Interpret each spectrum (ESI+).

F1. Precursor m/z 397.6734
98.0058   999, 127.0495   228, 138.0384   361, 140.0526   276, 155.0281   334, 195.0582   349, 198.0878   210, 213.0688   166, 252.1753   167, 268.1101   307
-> No annotation. Retention 5.0 min.

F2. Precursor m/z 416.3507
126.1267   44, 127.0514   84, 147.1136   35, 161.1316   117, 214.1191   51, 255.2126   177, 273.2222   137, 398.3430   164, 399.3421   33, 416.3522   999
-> Tentative composition C27H46NO2+. This scan alone may not settle the call. Retention 5.0 min.

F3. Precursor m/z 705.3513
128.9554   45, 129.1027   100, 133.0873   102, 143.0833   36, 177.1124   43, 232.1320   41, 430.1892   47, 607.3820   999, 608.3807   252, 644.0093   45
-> Tentative composition C38H49N4O9+. Another ion of the same compound would help confirm this. Some main peaks are unassigned, so the spectrum may be mixed. Retention 5.1 min.

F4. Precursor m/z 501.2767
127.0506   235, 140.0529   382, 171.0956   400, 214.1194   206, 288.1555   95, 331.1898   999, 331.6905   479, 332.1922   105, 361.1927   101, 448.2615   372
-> By mass alone: 127.0506 C5H7N2O2+. Retention 5.1 min.

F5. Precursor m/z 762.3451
98.0071   143 (C4H4NS+), 266.0962   77, 448.2579   121, 491.2657   101, 545.2572   166, 562.2805   109, 606.2750   999, 607.2791   357, 608.2753   107 (C32H42N5O3S2+), 762.3444   111 (C39H52N7O5S2+ precursor)
-> C39H52N7O5S2+; most likely C39H51N7O5S2 as [M+H]+. No structure assigned. Class: Carboxylic acids and derivatives. Retention 5.2 min.
Candidates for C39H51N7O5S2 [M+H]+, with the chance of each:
- CC(C)c1nc(CNC(=O)NC(CCN2CCOCC2)C(=O)NC(CCC(Cc2ccccc2)NC(=O)OCc2cncs2)Cc2ccccc2)cs1 (in silico) 12%
- CCc1nc(CN(C)C(=O)NC(CCN2CCOCC2)C(=O)NC(CCC(Cc2ccccc2)NC(=O)OCc2cncs2)Cc2ccccc2)cs1 (in silico) 7%
- other 81%

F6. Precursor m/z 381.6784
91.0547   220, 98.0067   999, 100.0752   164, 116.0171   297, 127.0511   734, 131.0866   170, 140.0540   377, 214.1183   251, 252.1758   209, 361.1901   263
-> By mass alone: 131.0866 C10H11+, 91.0547 C7H7+. Often a marker: 91.0547 (benzyl or tropylium); isomers are possible. Retention 5.2 min.

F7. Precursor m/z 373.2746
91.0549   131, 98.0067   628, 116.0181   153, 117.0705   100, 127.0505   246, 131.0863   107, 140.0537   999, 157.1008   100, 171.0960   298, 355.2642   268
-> Tentative composition C24H37O3+. Some main peaks are unassigned, so the spectrum may be mixed. Retention 5.2 min.

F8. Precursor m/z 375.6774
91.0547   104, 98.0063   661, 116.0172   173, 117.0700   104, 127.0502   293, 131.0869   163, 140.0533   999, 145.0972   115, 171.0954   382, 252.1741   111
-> By mass alone: 145.0972 C6H13N2O2+, 127.0502 C5H7N2O2+, 117.0700 C9H9+, 91.0547 C7H7+. Retention 5.2 min.

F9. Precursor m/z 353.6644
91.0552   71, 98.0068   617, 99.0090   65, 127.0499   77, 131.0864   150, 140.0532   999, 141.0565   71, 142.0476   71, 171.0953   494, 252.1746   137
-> By mass alone: 131.0864 C10H11+, 127.0499 C5H7N2O2+, 91.0552 C7H7+. Retention 5.2 min.

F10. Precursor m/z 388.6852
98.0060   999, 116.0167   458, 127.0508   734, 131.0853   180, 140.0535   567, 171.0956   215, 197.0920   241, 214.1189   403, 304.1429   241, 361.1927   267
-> By mass alone: 131.0853 C10H11+, 127.0508 C5H7N2O2+. Retention 5.3 min.

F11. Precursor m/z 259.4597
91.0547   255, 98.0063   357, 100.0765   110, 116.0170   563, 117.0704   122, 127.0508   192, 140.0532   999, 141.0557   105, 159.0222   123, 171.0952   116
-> No annotation. Retention 5.4 min.

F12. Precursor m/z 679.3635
171.0952   126 (C8H15N2S+), 197.0928   103 (C9H13N2O3+), 214.1181   122 (C7H14N6O2+•), 361.1925   185, 448.2600   999, 449.2649   424, 465.2873   734, 466.2914   218, 509.2761   736, 510.2791   255
-> [M+H]+ of C36H50N6O5S; a weak lead is CC(C)c1nc(CN(C)C(=O)NC(CCN2CCOCC2)C(=O)NC(CCC(Cc2ccccc2)NC(=O)O)Cc2ccccc2)cs1 or something close to it. Class: Carboxylic acids and derivatives. Retention 5.4 min.
Candidates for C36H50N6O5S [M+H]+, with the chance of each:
- CC(C)c1nc(CN(C)C(=O)NC(CCN2CCOCC2)C(=O)NC(CCC(Cc2ccccc2)NC(=O)O)Cc2ccccc2)cs1 39%
- other 61%

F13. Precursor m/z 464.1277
360.0442   999 (C18H12ClFNO4+), 361.0478   216, 362.0416   317, 378.0548   289 (C18H14ClFNO5+), 379.0588   63, 380.0523   101, 446.1168   590 (C23H22ClFNO5+), 447.1194   162, 448.1147   195, 464.1270   215 (C23H24ClFNO6+ precursor)
-> [M+H]+ of C23H23ClFNO6; a weak lead is COc1cc2c(cc1C(O)c1cccc(Cl)c1F)c(=O)c(C(=O)O)cn2C(CO)C(C)C or something close to it. Class: Quinolines and derivatives. Retention 5.4 min.
Candidates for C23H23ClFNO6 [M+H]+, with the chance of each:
- COc1cc2c(cc1C(O)c1cccc(Cl)c1F)c(=O)c(C(=O)O)cn2C(CO)C(C)C 30%
- COc1cc2c(cc1Cc1ccc(O)c(Cl)c1F)c(=O)c(C(=O)O)cn2C(CO)C(C)C 22%
- COc1cc2c(cc1Cc1cccc(Cl)c1F)c(O)c(C(=O)O)c(=O)n2C(CO)C(C)C 4%
- other 44%

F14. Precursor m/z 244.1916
71.0852   80 (C5H11+), 81.0702   144 (C6H9+), 85.1009   126 (C6H13+), 90.0548   999 (C3H8NO2+), 95.0872   282, 96.0893   54, 155.1418   70
-> C13H26NO3+; most likely C13H25NO3 as [M+H]+. No structure assigned. Class: Carboxylic acids and derivatives. Retention 5.5 min.
Candidates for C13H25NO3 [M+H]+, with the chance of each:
- Ala-C10:0, CCCCCCCCCC(=O)NC(C)C(=O)O 24%
- other 76%

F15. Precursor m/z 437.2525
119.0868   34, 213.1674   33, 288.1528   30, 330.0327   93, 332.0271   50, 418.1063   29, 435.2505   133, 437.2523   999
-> Tentative composition C22H38NaO7+. Another ion of the same compound would help confirm this. Retention 5.5 min.

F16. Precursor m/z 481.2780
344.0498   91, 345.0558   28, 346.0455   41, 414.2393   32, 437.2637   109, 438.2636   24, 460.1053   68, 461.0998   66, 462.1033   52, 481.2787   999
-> The ion is C24H42NaO8+. Another ion of the same compound would help confirm this. Retention 5.5 min.

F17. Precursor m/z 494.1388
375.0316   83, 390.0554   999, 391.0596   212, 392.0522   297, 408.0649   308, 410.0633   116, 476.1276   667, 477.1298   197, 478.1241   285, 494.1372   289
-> Tentative formulas, best first: C22H22F2N3O8+ (score 0.17, explains 75%). Losses from the precursor: H2O to 476.1276. Retention 5.6 min.

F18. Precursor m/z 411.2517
145.1011   16 (C11H13+), 147.1155   7, 201.1630   7, 309.2589   15 (C23H33+), 310.2630   18, 327.2632   8, 337.2508   9 (C22H34NaO+), 355.2642   16, 356.2610   11, 411.2507   999 (C24H36NaO4+ precursor)
-> Tentative composition C24H36NaO4+. Retention 5.7 min.

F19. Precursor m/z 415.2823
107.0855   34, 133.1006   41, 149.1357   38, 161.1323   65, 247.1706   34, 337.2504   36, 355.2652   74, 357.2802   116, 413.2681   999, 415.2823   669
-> The ion is C24H40NaO4+. Retention 5.9 min.

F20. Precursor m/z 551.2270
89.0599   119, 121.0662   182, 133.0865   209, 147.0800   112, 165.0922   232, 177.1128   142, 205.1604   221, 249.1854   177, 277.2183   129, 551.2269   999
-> By mass alone: 165.0922 C10H13O2+, 133.0865 C6H13O3+, 89.0599 C4H9O2+. Often a marker: 133.0865 (polyethylene glycol unit), 89.0599 (polyethylene glycol unit); isomers are possible. Retention 6.1 min.

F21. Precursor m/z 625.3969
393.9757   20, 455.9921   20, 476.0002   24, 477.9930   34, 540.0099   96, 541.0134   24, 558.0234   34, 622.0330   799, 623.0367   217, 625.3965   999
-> Tentative composition C34H57O10+. The call may need more than this one scan. Some main peaks are unassigned, so the spectrum may be mixed. Retention 6.1 min.

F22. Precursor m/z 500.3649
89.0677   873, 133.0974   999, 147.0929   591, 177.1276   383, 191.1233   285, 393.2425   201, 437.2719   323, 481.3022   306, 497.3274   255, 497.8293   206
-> By mass alone: 133.0974 C5H13N2O2+. Retention 6.2 min.

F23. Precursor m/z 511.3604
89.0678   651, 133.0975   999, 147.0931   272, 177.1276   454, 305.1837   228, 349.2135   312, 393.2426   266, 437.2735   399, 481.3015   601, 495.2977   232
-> By mass alone: 133.0975 C5H13N2O2+. Retention 6.2 min.

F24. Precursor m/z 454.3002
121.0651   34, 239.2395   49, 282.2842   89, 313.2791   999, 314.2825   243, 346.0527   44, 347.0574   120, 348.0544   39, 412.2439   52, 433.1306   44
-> Tentative composition C22H42N2NaO6+. The selected precursor is its M+1 isotope peak. Retention 6.3 min.

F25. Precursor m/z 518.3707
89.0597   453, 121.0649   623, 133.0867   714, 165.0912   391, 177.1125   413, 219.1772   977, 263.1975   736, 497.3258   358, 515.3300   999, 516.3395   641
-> Tentative composition C27H52NO8+. This scan alone may not settle the call. Some main peaks are unassigned, so the spectrum may be mixed. Retention 6.5 min.

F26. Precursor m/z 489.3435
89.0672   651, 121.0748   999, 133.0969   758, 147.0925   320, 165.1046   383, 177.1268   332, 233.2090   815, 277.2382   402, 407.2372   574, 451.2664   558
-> By mass alone: 147.0925 C9H11N2+, 133.0969 C5H13N2O2+. Retention 6.5 min.

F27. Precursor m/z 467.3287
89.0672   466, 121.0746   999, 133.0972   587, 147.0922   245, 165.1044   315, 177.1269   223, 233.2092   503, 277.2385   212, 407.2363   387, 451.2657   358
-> By mass alone: 147.0922 C9H11N2+, 133.0972 C5H13N2O2+. Retention 6.5 min.

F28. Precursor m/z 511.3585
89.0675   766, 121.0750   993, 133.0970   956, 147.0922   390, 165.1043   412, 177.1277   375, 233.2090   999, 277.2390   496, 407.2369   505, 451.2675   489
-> By mass alone: 147.0922 C9H11N2+, 133.0970 C5H13N2O2+. Retention 6.6 min.

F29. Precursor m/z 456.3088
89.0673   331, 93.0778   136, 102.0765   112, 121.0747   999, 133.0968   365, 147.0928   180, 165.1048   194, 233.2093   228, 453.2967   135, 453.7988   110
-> By mass alone: 147.0928 C9H11N2+, 133.0968 C5H13N2O2+. Retention 6.6 min.

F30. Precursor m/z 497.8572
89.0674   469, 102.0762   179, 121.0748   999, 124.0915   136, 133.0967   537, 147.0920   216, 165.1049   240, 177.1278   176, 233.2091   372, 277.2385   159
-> By mass alone: 147.0920 C9H11N2+. Retention 6.6 min.

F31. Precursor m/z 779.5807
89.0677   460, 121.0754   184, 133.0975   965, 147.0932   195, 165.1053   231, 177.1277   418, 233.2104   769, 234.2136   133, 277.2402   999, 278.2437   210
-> By mass alone: 133.0975 C5H13N2O2+. Retention 6.6 min.

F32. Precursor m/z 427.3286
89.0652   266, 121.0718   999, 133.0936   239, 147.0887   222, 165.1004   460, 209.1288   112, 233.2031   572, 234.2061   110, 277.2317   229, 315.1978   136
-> Tentative formulas, best first: C22H43N4O4+ (score 0.15, explains 63%). Retention 6.6 min.

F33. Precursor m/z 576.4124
89.0604   481 (C4H9O2+), 121.0657   393 (C8H9O+), 133.0867   858 (C6H13O3+), 147.0812   254 (C10H11O+), 165.0921   522 (C10H13O2+), 177.1138   382, 233.1908   773 (C16H25O+), 277.2178   999 (C18H29O2+), 447.2599   223 (C22H39O9+), 559.3849   330 (C30H55O9+)
-> [M+NH4]+ of C30H54O9; best candidate, uncertain: Anapoe-X-114, CC(C)(C)CC(C)(C)c1ccc(OCCOCCOCCOCCOCCOCCOCCOCCO)cc1. Retention 6.7 min.
Candidates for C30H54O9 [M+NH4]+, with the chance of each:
- Anapoe-X-114, CC(C)(C)CC(C)(C)c1ccc(OCCOCCOCCOCCOCCOCCOCCOCCO)cc1 59%
- other 41%

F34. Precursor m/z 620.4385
89.0604   450 (C4H9O2+), 121.0655   302 (C8H9O+), 133.0867   845 (C6H13O3+), 165.0922   375 (C10H13O2+), 177.1132   372 (C8H17O4+), 233.1914   652 (C16H25O+), 277.2177   999 (C18H29O2+), 540.0082   552, 603.4117   304 (C32H59O10+), 620.4376   204 (C32H62NO10+ precursor)
-> [M+NH4]+ of C32H58O10; a weak lead is CCCCCCCCc1ccc(OCCOCCOCCOCCOCCOCCOCCOCCOCCO)cc1 or something close to it. Class: Benzene and substituted derivatives. Retention 6.7 min.
Candidates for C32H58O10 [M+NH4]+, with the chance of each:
- Igepal CA, CC(C)(C)CC(C)(C)c1ccc(OCCOCCOCCOCCOCCOCCOCCOCCOCCO)cc1 30%
- CCCCCCCCc1ccc(OCCOCCOCCOCCOCCOCCOCCOCCOCCO)cc1 14%
- other 56%

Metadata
Sample origin: Homo sapiens
Instrument: maXis
Preparation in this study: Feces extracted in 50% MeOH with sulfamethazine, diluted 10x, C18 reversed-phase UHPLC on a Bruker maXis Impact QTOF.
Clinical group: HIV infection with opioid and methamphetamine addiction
Extract: 50% methanol
Treatment: with buffer
Material: feces
Method: C18 RP-UHPLC, Bruker maXis Impact
Study: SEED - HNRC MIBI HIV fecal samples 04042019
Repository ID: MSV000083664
